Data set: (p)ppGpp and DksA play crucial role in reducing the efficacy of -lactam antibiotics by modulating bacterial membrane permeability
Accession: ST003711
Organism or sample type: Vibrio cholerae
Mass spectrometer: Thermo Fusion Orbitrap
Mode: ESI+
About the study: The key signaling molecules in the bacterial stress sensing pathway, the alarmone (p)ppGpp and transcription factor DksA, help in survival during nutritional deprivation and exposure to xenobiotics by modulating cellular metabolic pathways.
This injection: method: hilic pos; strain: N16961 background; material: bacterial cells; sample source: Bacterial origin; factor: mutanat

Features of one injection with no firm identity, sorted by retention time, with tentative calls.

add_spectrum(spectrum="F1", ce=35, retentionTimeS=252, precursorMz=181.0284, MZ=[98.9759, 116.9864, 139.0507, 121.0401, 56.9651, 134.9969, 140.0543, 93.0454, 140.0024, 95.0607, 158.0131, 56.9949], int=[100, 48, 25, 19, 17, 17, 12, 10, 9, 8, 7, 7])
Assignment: Likely calcium adduct ion: CaC6H9N2O2+. Confidence 0.56.

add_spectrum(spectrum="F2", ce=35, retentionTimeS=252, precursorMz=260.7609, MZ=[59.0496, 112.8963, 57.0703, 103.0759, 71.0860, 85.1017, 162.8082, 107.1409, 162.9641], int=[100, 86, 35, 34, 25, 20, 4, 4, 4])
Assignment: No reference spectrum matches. Formula: undetermined. The spectrum may be mixed.

add_spectrum(spectrum="F3", ce=35, retentionTimeS=253, precursorMz=302.1962, MZ=[102.0919, 302.1972, 112.8961, 123.1173, 180.8678, 252.9527, 78.9166, 75.9069], int=[100, 61, 35, 24, 12, 11, 11, 11], label=["C5H12NO+", "C15H28NO5+ precursor", "", "C9H15+", "", "", "", ""])
Assignment: Tentatively CC1(C)CC(OC(=O)CCC(=O)O)CC(C)(C)N1CCO (C15H27NO5, [M+H]+). A better scan would help confirm this. Confidence 0.60.
Structure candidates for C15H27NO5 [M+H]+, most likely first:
- CC1(C)CC(OC(=O)CCC(=O)O)CC(C)(C)N1CCO: 0.60
- CC1(C)CC(O)CC(C)(C)N1CCOC(=O)CCC(=O)O: 0.04
- CCON1C(C)(C)CC(OC(=O)CCC(=O)O)CC1(C)C: 0.03
- CC(O)N1C(C)(C)CC(OC(=O)CCC(=O)O)CC1(C)C: 0.03
- something else: 0.30
